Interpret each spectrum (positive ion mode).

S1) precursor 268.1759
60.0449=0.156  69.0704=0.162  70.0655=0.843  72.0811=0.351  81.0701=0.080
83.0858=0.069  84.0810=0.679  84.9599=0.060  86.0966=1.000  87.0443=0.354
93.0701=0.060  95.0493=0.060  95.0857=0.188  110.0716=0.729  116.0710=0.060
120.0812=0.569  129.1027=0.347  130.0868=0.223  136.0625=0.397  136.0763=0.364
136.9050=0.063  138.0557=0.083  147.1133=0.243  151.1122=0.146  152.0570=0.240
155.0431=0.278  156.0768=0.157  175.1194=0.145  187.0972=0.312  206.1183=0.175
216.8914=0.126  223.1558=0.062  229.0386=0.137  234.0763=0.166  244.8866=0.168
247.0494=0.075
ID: Tentative composition C11H26NO6+. RT = 43 s.
Assigned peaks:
  60.0449: C2H6NO+
  69.0704: C5H9+ loss of C6H17NO6
  70.0655: C4H8N+ loss of C7H18O6
  72.0811: C4H10N+ loss of C7H16O6
  81.0701: C6H9+ loss of C5H17NO6
  83.0858: C6H11+ loss of C5H15NO6
  84.0810: C5H10N+ loss of C6H16O6
  86.0966: C5H12N+ loss of C6H14O6
  87.0443: C4H7O2+ loss of C7H19NO4
  93.0701: C7H9+ loss of C4H17NO6
  95.0493: C6H7O+ loss of C5H19NO5
  95.0857: C7H11+ loss of C4H15NO6
  116.0710: C5H10NO2+ loss of C6H16O4
  120.0812: C8H10N+ loss of C3H16O6
  130.0868: C6H12NO2+ loss of C5H14O4
  136.0763: C8H10NO+ loss of C3H16O5
  138.0557: C7H8NO2+ loss of C4H18O4
  151.1122: C10H15O+ loss of CH11NO5
  187.0972: C9H15O4+ loss of C2H11NO2

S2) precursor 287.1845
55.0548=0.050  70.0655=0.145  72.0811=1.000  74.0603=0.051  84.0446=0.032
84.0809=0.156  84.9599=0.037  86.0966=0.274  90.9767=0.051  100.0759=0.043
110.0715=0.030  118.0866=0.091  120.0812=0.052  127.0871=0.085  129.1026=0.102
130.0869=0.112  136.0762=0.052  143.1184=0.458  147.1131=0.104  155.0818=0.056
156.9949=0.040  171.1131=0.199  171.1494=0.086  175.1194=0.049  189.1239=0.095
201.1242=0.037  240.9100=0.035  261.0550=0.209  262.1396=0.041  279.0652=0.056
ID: Low-mass fragments fit 171.1494 C9H19N2O+, 143.1184 C7H15N2O+, 136.0762 C8H10NO+, 129.1026 C6H13N2O+, 127.0871 C6H11N2O+, 120.0812 C8H10N+, 86.0966 C5H12N+, 84.0809 C5H10N+, 74.0603 C3H8NO+, 72.0811 C4H10N+, 70.0655 C4H8N+. Commonly read as 86.0966 (leucine or isoleucine immonium), 84.0809 (lysine or pipecolate immonium), though other structures fit. RT = 66 s

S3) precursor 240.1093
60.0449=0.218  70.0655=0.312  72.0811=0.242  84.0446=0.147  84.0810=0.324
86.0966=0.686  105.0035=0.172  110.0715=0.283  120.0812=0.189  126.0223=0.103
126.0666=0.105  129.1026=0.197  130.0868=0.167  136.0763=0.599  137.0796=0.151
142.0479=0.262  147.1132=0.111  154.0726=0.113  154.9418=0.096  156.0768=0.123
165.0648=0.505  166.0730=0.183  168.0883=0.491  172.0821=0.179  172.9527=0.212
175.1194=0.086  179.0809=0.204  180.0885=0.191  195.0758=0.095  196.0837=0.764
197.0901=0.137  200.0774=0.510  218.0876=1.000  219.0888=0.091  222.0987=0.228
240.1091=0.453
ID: Tentative composition C9H14N5O3+. Likely class: Pteridines and derivatives. RT = 23 s.
Assigned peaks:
  60.0449: C2H6NO+ loss of C7H8N4O2
  70.0655: C4H8N+ loss of C5H6N4O3
  72.0811: C4H10N+ loss of C5H4N4O3
  84.0446: C4H6NO+ loss of C5H8N4O2
  84.0810: C5H10N+ loss of C4H4N4O3
  86.0966: C5H12N+ loss of C4H2N4O3
  110.0715: C5H8N3+ loss of C4H6N2O3
  126.0666: C5H8N3O+ loss of C4H6N2O2
  129.1026: C6H13N2O+ loss of C3HN3O2
  130.0868: C6H12NO2+ loss of C3H2N4O
  154.0726: C5H8N5O+ loss of C4H6O2
  156.0768: C6H10N3O2+ loss of C3H4N2O
  165.0648: C6H7N5O+•
  166.0730: C6H8N5O+ loss of C3H6O2
  168.0883: C6H10N5O+ loss of C3H4O2
  179.0809: C7H9N5O+•
  180.0885: C7H10N5O+ loss of C2H4O2
  196.0837: C7H10N5O2+ loss of C2H4O
  200.0774: C6H10N5O3+ loss of C3H4
  222.0987: C9H12N5O2+ loss of H2O
  240.1091: C9H14N5O3+ (precursor)

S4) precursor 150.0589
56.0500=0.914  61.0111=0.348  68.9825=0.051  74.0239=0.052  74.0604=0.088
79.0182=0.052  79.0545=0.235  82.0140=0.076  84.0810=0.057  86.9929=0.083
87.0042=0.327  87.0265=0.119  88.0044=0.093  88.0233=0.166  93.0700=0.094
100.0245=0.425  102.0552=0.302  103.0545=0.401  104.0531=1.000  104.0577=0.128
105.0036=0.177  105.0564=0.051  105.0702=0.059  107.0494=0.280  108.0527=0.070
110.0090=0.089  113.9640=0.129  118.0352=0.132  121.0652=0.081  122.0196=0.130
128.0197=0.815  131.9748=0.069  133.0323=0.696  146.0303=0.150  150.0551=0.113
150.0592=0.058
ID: C5H11NO2S, seen as [M+H]+; assigned to Methionine, CSCCC(N)C(=O)O. RT = 32 s

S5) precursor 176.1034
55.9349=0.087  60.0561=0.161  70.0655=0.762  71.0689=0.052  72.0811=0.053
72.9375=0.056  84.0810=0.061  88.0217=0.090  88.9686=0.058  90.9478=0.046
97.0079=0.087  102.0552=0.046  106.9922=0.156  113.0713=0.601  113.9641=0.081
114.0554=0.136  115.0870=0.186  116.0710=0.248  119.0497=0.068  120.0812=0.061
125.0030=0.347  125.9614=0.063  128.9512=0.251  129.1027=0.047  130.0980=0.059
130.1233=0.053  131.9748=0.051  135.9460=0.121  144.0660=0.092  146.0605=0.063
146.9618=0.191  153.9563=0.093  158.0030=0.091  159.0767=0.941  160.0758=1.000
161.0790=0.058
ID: Ion formula C6H14N3O3+; adduct and structure open. Likely class: Carboxylic acids and derivatives. A better scan would help confirm this. RT = 31 s.
Assigned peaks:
  70.0655: C4H8N+ loss of C2H6N2O3
  72.0811: C4H10N+ loss of C2H4N2O3
  84.0810: C5H10N+ loss of CH4N2O3
  102.0552: C4H8NO2+ loss of C2H6N2O
  113.0713: C5H9N2O+ loss of CH5NO2
  114.0554: C5H8NO2+ loss of CH6N2O
  115.0870: C5H11N2O+ loss of CH3NO2
  116.0710: C5H10NO2+ loss of CH4N2O
  130.0980: C5H12N3O+ loss of CH2O2
  159.0767: C6H11N2O3+ loss of NH3

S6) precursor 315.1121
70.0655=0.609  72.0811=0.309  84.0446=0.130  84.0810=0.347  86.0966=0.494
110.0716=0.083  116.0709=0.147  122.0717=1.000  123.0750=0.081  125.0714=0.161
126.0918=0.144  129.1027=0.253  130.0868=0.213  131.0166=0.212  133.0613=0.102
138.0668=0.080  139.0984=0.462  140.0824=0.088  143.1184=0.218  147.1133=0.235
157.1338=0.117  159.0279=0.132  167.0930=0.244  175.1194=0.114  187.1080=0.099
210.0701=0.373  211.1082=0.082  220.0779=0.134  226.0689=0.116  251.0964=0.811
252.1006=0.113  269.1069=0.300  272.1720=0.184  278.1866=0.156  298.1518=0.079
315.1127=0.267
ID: Candidate ion formulas, none certain: C12H19N4O4S+, score 0.56. The first would be C12H18N4O4S as [M+H]+. If C12H19N4O4S+: fragments: 269.1069 C11H17N4O2S+, 251.0964 C11H15N4OS+, 211.1082 C10H15N2O3+, 210.0701 C9H12N3OS+, 187.1080 C8H15N2O3+, 175.1194 C6H15N4O2+, 167.0930 C7H11N4O+, 157.1338 C8H17N2O+, 147.1133 C6H15N2O2+, 143.1184 C7H15N2O+, 140.0824 C6H10N3O+, 139.0984 C6H11N4+, 138.0668 C6H8N3O+, 133.0613 C4H9N2O3+, 131.0166 C5H7O2S+, 130.0868 C6H12NO2+, 129.1027 C6H13N2O+, 126.0918 C7H12NO+, 125.0714 C6H9N2O+, 122.0717 C6H8N3+, 116.0709 C5H10NO2+, 110.0716 C5H8N3+, 86.0966 C5H12N+, 84.0810 C5H10N+, 84.0446 C4H6NO+, 72.0811 C4H10N+, 70.0655 C4H8N+. Precursor loses CH2O2 to 269.1069, CH2O2 + H2O to 251.0964. RT = 22 s

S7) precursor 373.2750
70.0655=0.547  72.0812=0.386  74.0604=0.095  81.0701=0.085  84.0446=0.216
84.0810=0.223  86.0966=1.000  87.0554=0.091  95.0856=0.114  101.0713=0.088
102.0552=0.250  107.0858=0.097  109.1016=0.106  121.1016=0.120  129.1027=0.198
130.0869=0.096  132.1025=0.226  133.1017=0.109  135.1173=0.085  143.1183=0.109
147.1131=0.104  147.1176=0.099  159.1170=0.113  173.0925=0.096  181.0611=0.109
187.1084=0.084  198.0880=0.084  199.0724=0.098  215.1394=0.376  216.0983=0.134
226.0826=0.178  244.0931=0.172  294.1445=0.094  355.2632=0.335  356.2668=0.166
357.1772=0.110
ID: Low-mass fragments fit 173.0925 C7H13N2O3+, 159.1170 C12H15+, 147.1176 C11H15+, 147.1131 C6H15N2O2+, 143.1183 C7H15N2O+, 135.1173 C10H15+, 133.1017 C10H13+, 132.1025 C6H14NO2+, 130.0869 C6H12NO2+, 129.1027 C6H13N2O+, 121.1016 C9H13+, 109.1016 C8H13+, 107.0858 C8H11+, 102.0552 C4H8NO2+, 101.0713 C4H9N2O+, 95.0856 C7H11+, 87.0554 C3H7N2O+, 86.0966 C5H12N+, 84.0810 C5H10N+, 84.0446 C4H6NO+, 81.0701 C6H9+, 74.0604 C3H8NO+, 72.0812 C4H10N+, 70.0655 C4H8N+. Commonly read as 86.0966 (leucine or isoleucine immonium), 84.0810 (lysine or pipecolate immonium), 84.0446 (glutamate or glutamine fragment), though other structures fit. RT = 51 s

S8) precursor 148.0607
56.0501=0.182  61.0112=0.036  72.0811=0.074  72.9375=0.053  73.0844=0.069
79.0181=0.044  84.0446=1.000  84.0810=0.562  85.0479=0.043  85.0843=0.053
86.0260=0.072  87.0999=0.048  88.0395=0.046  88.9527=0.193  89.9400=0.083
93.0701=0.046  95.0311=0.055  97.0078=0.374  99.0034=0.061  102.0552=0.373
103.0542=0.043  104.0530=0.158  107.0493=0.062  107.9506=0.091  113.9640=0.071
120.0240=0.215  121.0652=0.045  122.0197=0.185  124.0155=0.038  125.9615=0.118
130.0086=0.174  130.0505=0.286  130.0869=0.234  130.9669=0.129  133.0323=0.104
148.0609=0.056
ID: Likely glutamic acid, NC(CCC(=O)O)C(=O)O (C5H9NO4, [M+H]+). RT = 67 s

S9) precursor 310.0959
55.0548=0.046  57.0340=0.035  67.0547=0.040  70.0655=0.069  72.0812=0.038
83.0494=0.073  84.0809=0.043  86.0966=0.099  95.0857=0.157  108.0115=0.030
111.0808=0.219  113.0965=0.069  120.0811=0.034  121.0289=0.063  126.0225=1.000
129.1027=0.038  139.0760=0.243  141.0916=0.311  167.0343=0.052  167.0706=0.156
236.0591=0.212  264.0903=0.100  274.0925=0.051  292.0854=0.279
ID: Likely formula C11H19NO7S ([M+H]+, ion C11H20NO7S+). RT = 48 s.
Assigned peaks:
  55.0548: C4H7+
  67.0547: C5H7+
  70.0655: C4H8N+
  83.0494: C5H7O+
  84.0809: C5H10N+
  86.0966: C5H12N+
  95.0857: C7H11+
  111.0808: C7H11O+ loss of C4H9NO6S
  113.0965: C7H13O+ loss of C4H7NO6S
  121.0289: C7H5O2+ loss of C4H15NO5S
  126.0225: C2H8NO3S+ loss of C9H12O4
  139.0760: C8H11O2+ loss of C3H9NO5S
  141.0916: C8H13O2+ loss of C3H7NO5S
  167.0343: C8H7O4+ loss of C3H13NO3S
  167.0706: C9H11O3+ loss of C2H9NO4S
  236.0591: C8H14NO5S+ loss of C3H6O2
  264.0903: C10H18NO5S+ loss of CH2O2
  274.0925: C11H16NO7+ loss of H4S
  292.0854: C11H18NO6S+ loss of H2O

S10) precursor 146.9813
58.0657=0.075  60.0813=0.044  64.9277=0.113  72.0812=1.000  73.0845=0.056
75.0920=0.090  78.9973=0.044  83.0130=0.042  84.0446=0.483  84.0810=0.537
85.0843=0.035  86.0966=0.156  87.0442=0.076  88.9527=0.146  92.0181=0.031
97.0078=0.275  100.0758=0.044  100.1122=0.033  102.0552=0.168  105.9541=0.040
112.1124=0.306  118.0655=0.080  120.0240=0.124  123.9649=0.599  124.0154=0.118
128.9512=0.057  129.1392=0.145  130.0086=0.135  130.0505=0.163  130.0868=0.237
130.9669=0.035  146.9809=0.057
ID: Not annotated. RT = 78 s

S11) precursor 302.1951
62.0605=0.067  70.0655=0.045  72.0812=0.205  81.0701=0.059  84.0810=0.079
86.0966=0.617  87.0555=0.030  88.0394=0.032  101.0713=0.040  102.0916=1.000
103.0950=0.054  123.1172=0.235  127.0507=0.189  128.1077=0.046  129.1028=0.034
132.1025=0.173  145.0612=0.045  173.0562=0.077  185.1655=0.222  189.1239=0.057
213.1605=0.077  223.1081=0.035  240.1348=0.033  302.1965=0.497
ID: Tentative composition C15H28NO5+. RT = 46 s.
Assigned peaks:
  62.0605: C2H8NO+
  70.0655: C4H8N+
  72.0812: C4H10N+
  81.0701: C6H9+
  84.0810: C5H10N+
  86.0966: C5H12N+
  102.0916: C5H12NO+
  123.1172: C9H15+ loss of C6H13NO5
  128.1077: C7H14NO+ loss of C8H14O4
  132.1025: C6H14NO2+ loss of C9H14O3
  302.1965: C15H28NO5+ (precursor)
Ranked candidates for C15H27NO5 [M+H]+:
  CC1(C)CC(OC(=O)CCC(=O)O)CC(C)(C)N1CCO 17%
  CCON1C(C)(C)CC(OC(=O)CCC(=O)O)CC1(C)C 5%
  none of these 78%

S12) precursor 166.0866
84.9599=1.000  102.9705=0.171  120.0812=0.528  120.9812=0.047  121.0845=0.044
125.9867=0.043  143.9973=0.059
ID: Tentative composition C9H12NO2+. Possibly formed in the source. Much of the strong signal is not assigned to this ion. RT = 42 s

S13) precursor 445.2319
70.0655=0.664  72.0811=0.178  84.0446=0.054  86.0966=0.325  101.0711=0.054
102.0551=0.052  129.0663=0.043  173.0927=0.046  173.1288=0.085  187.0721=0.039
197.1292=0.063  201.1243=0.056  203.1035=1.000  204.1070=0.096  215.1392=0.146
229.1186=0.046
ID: Likely formula C19H32N4O8 ([M+H]+, ion C19H33N4O8+). RT = 70 s.
Assigned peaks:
  70.0655: C4H8N+
  72.0811: C4H10N+
  84.0446: C4H6NO+
  86.0966: C5H12N+
  101.0711: C4H9N2O+
  102.0551: C4H8NO2+
  129.0663: C5H9N2O2+
  173.0927: C7H13N2O3+
  173.1288: C8H17N2O2+
  197.1292: C10H17N2O2+
  201.1243: C9H17N2O3+
  203.1035: C8H15N2O4+
  215.1392: C10H19N2O3+
  229.1186: C10H17N2O4+

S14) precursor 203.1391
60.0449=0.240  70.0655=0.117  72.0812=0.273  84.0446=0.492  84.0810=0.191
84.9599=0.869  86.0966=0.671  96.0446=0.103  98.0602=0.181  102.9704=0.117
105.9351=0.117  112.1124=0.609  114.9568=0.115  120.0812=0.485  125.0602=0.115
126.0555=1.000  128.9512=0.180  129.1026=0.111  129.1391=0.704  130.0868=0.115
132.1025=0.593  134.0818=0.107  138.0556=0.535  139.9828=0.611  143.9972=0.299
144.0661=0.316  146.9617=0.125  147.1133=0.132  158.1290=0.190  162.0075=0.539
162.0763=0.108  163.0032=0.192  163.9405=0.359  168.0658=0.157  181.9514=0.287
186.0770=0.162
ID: Likely formula C9H18N2O3 ([M+H]+, ion C9H19N2O3+). Likely class: Carboxylic acids and derivatives. RT = 57 s.
Assigned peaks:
  60.0449: C2H6NO+ loss of C7H13NO2
  70.0655: C4H8N+ loss of C5H11NO3
  72.0812: C4H10N+ loss of C5H9NO3
  84.0446: C4H6NO+ loss of C5H13NO2
  84.0810: C5H10N+ loss of C4H9NO3
  86.0966: C5H12N+ loss of C4H7NO3
  96.0446: C5H6NO+ loss of C4H13NO2
  98.0602: C5H8NO+ loss of C4H11NO2
  112.1124: C7H14N+ loss of C2H5NO3
  120.0812: C8H10N+ loss of CH9NO3
  125.0602: C7H9O2+ loss of C2H10N2O
  126.0555: C6H8NO2+ loss of C3H11NO
  129.1026: C6H13N2O+ loss of C3H6O2
  129.1391: C7H17N2+ loss of C2H2O3
  130.0868: C6H12NO2+ loss of C3H7NO
  132.1025: C6H14NO2+ loss of C3H5NO
  134.0818: C5H12NO3+ loss of C4H7N
  144.0661: C6H10NO3+ loss of C3H9N
  147.1133: C6H15N2O2+ loss of C3H4O
Ranked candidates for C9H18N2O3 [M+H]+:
  Ala-Leu, CC(C)CC(NC(=O)C(C)N)C(=O)O 6%
  Ala-Ile, CCC(C)C(NC(=O)C(C)N)C(=O)O 5%
  none of these 89%

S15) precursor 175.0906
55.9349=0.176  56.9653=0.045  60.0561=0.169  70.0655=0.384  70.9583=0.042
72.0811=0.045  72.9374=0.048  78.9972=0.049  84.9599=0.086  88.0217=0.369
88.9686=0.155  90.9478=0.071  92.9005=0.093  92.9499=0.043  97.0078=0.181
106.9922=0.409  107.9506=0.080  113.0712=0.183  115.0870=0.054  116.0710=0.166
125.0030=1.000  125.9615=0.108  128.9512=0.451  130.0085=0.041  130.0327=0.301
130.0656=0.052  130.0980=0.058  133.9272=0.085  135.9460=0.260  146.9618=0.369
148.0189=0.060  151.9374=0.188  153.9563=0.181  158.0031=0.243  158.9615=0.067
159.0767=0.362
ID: Precursor loses C2H7N to 130.0327. Low-mass fragments fit 115.0870 C5H11N2O+, 113.0712 C5H9N2O+, 70.0655 C4H8N+. Commonly read as 70.0655 (proline immonium), though other structures fit. RT = 54 s

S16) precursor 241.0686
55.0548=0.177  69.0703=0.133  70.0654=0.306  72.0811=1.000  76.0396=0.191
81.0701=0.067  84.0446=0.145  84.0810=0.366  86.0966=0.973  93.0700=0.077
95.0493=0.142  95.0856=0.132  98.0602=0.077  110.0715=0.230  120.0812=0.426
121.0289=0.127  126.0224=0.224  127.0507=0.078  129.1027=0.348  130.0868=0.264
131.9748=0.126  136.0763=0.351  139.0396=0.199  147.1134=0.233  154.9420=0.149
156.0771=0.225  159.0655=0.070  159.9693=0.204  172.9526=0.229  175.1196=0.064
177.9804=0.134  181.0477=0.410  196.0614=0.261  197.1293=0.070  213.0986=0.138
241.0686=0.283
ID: Precursor loses C2H4O2 to 181.0477. Low-mass fragments fit 159.0655 C7H11O4+, 136.0763 C8H10NO+, 120.0812 C8H10N+, 110.0715 C5H8N3+, 98.0602 C5H8NO+, 95.0493 C6H7O+, 84.0446 C4H6NO+, 81.0701 C6H9+, 76.0396 C2H6NO2+, 70.0654 C4H8N+, 69.0703 C5H9+, 55.0548 C4H7+. Commonly read as 136.0763 (tyrosine immonium), 120.0812 (phenylalanine immonium), 110.0715 (histidine immonium), though other structures fit. RT = 53 s

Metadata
Organism: Mus musculus
Mass spectrometer: Q Exactive
Material: feces
Title: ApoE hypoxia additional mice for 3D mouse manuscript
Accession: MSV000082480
